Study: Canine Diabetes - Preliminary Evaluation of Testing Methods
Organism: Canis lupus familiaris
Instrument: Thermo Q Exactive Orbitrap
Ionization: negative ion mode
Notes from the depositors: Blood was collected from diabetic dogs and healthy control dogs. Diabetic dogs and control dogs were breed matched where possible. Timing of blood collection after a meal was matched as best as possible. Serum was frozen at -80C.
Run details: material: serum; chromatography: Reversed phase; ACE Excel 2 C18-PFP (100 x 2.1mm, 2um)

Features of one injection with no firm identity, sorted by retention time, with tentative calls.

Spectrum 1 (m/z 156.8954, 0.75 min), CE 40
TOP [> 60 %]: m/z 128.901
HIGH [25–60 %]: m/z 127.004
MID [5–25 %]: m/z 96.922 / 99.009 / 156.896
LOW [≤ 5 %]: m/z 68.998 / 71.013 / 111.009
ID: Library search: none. No confident formula. Mass differences fit CO to 128.901. The spectrum may be mixed.

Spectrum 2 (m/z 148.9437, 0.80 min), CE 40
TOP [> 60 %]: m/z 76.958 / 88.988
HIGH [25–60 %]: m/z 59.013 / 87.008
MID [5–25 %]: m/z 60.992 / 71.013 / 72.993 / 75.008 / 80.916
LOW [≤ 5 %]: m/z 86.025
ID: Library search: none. No confident formula.

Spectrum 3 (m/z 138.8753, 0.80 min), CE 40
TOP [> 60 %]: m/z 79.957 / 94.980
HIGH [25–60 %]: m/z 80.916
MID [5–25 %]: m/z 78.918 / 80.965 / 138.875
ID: Reads as inorganic or metal-containing ion. Estimated probability 0.65. The spectrum may be mixed.

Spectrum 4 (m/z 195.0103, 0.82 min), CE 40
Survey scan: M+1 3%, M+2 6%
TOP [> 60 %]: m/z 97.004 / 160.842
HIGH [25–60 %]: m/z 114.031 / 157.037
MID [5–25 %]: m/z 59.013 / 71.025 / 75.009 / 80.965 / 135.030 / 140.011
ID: Possibly a dimer of the ion at 97.004. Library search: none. No confident formula.

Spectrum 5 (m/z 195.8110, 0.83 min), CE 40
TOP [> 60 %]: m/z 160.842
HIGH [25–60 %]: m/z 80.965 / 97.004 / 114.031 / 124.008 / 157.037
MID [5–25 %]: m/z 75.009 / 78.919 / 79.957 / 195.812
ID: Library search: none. No confident formula. The spectrum may be mixed.

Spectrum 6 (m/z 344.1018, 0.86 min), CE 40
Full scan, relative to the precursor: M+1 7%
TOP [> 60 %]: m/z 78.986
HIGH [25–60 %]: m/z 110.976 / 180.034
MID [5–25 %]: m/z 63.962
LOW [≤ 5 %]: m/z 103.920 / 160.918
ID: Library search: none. Formula candidates: C11H22NO9S-, score 0.36.

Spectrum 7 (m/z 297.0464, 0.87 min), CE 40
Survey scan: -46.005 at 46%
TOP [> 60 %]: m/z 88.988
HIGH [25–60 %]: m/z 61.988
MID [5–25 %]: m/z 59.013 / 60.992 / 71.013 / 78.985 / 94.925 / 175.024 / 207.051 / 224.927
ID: Best ion formula, uncertain: C9H13O11-. Estimated probability 0.73.
Assigned peaks: 59.013 = C2H3O2-; 60.992 = CHO3-; 71.013 = C3H3O2-; 88.988 = C2HO4-; 207.051 = C7H11O7- (C2H2O4 lost)

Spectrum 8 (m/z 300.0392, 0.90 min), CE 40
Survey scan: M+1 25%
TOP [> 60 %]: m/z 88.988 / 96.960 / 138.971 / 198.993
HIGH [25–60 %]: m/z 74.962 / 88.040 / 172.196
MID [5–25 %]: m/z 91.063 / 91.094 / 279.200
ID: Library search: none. No confident formula. Mass differences fit C8H13NO5 to 96.960.

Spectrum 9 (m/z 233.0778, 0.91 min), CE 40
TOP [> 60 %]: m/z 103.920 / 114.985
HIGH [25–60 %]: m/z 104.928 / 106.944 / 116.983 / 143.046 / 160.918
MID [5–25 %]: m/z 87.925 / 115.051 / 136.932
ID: The ion is C8H13N2O6-. Much of the strong signal is not assigned to this ion. The spectrum may be mixed.

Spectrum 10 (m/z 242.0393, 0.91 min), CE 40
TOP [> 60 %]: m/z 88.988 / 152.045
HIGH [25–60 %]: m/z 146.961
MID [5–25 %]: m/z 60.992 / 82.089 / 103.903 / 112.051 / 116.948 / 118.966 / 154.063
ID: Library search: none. No confident formula.

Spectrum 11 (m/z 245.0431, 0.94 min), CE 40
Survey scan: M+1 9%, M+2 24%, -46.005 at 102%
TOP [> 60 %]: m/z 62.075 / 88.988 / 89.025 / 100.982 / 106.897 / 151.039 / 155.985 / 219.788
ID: Best ion formula, uncertain: C7H14ClO7-. This ion alone may not settle the call. Much of the strong signal is not assigned to this ion.

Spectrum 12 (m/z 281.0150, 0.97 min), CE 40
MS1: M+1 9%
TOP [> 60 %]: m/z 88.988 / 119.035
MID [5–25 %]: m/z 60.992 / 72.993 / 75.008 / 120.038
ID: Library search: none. Formula candidates: C8H9O11-, score 0.98. The first would be C8H10O11 as [M-H]-. If C8H9O11-: peaks explained: 119.035 C4H7O4-, 88.988 C2HO4-, 75.008 C2H3O3-, 72.993 C2HO3-, 60.992 CHO3-.

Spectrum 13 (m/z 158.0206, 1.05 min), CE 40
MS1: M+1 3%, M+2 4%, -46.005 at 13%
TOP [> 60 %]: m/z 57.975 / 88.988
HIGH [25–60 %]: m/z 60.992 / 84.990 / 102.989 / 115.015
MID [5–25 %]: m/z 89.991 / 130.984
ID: Best ion formula, uncertain: C4H4N3O4-. Estimated probability 0.78.
Assigned peaks: 60.992 = CHO3- (C3H3N3O lost); 88.988 = C2HO4- (C2H3N3 lost); 115.015 = C3H3N2O3- (HNCO lost)

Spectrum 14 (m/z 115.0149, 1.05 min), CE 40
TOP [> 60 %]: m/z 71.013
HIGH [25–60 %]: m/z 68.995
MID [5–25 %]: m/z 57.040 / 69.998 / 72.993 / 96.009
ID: The ion is C3H3N2O3-. The spectrum may be mixed.

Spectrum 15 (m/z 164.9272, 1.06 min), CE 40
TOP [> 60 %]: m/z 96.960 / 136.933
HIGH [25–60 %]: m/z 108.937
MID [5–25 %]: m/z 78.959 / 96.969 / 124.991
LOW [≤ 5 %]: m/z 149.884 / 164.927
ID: Reads as inorganic or metal-containing ion. Estimated probability 0.80. The spectrum may be mixed.
